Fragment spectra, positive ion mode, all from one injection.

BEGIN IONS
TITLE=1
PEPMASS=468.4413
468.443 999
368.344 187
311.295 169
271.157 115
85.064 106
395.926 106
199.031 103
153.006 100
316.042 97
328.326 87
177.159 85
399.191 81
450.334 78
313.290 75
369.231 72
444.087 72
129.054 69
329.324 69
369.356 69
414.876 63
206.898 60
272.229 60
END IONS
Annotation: Tentative composition C29H58NO3+. RT 393 s.

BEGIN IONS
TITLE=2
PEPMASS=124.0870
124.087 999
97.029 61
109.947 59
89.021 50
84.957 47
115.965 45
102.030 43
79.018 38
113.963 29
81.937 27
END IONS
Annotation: Ion formula C6H10N3+; adduct and structure open. A better scan would help confirm this. RT 394 s.

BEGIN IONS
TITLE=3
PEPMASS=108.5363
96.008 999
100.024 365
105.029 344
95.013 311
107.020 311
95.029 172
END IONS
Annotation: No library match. No formula scored well. RT 398 s.

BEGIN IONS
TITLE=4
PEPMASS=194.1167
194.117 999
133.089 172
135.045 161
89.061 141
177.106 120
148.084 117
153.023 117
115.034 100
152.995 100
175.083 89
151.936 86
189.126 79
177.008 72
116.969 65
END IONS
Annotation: Tentative composition C11H16NO2+. A better scan would help confirm this. RT 415 s.

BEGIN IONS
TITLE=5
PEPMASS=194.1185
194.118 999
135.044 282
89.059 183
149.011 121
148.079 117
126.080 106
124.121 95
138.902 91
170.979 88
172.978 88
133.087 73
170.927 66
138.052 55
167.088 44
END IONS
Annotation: Tentative composition C11H16NO2+. A better scan would help confirm this. RT 418 s.

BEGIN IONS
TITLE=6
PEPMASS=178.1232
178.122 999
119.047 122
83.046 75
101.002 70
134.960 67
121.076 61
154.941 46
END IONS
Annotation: Tentative composition C11H16NO+. A better scan would help confirm this. RT 419 s.

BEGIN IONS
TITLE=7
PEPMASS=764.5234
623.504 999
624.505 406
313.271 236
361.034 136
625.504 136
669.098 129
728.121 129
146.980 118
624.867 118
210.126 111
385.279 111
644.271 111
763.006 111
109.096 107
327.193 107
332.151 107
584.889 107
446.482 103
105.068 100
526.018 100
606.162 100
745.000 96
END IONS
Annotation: Probably PE 38:6, C43H74NO8P, as [M+H]+. Estimated probability 0.74. RT 422 s.
Peaks: 313.271: C19H37O3+; 332.151: C18H22NO5+; 623.504: C41H67O4+

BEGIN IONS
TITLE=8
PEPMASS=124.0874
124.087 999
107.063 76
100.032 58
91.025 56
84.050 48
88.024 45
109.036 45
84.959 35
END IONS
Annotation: Tentative composition C6H10N3+. A better scan would help confirm this. RT 424 s.

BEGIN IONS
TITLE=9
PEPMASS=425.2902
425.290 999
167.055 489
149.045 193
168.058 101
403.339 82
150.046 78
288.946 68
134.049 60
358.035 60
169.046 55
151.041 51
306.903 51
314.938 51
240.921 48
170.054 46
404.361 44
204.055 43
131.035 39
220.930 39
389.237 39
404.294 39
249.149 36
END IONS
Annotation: Tentative composition C22H42NaO6+. Another ion of the same compound would help confirm this. Estimated probability 0.57. RT 439 s.
Peaks: 149.045: C5H9O5+; 167.055: C5H11O6+; 169.046: C6H10NaO4+; 425.290: C22H42NaO6+ precursor

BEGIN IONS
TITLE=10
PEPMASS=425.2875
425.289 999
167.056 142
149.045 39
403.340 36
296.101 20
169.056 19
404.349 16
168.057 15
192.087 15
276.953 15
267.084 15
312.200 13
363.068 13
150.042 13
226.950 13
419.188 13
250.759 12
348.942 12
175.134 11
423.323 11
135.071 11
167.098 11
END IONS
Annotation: Tentative composition C22H42NaO6+. Another ion of the same compound would help confirm this. RT 442 s.

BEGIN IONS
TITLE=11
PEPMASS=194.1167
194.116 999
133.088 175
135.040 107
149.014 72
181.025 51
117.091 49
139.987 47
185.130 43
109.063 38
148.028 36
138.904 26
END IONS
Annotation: Tentative composition C11H16NO2+. RT 442 s.

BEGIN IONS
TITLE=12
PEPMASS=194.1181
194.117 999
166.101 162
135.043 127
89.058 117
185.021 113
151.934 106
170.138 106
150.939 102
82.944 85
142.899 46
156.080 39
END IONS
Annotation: Ion formula C11H16NO2+; adduct and structure open. A better scan would help confirm this. RT 445 s.

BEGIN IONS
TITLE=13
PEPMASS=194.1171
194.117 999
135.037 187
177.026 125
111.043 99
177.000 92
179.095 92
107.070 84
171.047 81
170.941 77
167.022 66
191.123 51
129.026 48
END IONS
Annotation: Tentative composition C11H16NO2+. RT 455 s.

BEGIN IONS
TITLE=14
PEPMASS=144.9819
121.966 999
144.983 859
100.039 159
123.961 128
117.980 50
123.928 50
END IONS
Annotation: Reads as inorganic or metal-containing ion. A better scan would help confirm this. Estimated probability 0.61. RT 455 s.

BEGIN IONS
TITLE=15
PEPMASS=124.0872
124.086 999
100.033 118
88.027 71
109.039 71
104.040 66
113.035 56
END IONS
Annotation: Tentative composition C6H10N3+. A better scan would help confirm this. RT 456 s.

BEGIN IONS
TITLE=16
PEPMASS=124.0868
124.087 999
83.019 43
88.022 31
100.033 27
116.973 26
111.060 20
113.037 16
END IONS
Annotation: Tentative composition C6H10N3+. A better scan would help confirm this. RT 457 s.

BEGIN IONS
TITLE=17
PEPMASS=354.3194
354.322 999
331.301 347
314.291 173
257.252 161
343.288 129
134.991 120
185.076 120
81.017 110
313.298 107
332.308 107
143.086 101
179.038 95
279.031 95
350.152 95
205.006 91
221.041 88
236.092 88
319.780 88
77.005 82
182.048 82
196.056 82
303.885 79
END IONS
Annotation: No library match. No formula scored well. Small ions: 143.086 C11H11+. RT 464 s.

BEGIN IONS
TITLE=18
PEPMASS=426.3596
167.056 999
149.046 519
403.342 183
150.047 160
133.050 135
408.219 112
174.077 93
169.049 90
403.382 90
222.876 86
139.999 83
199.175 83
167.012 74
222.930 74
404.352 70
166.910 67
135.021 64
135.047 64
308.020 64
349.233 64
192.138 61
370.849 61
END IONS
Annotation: Tentative composition C25H48NO4+. A better scan would help confirm this. RT 469 s.

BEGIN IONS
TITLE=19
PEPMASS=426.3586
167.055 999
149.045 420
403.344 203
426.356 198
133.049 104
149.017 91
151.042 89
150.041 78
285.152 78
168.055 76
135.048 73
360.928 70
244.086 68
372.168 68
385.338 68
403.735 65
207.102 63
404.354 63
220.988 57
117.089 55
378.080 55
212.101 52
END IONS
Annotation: Ion formula C25H48NO4+; adduct and structure open. A better scan would help confirm this. Much of the strong signal is not assigned to this ion. RT 470 s.

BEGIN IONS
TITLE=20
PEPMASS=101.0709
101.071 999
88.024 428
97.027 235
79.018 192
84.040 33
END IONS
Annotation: Likely formula C4H8N2O ([M+H]+, ion C4H9N2O+). RT 473 s.

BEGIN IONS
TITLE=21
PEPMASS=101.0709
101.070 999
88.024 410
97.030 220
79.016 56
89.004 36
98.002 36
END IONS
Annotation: Likely formula C4H8N2O ([M+H]+, ion C4H9N2O+). RT 474 s.

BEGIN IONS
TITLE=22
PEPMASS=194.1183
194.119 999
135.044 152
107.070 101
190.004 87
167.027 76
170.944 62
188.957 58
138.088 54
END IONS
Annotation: Ion formula C11H16NO2+; adduct and structure open. A better scan would help confirm this. RT 474 s.

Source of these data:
Acquired on: maXis
Run type: blank
Study: CalTech murine model autism study
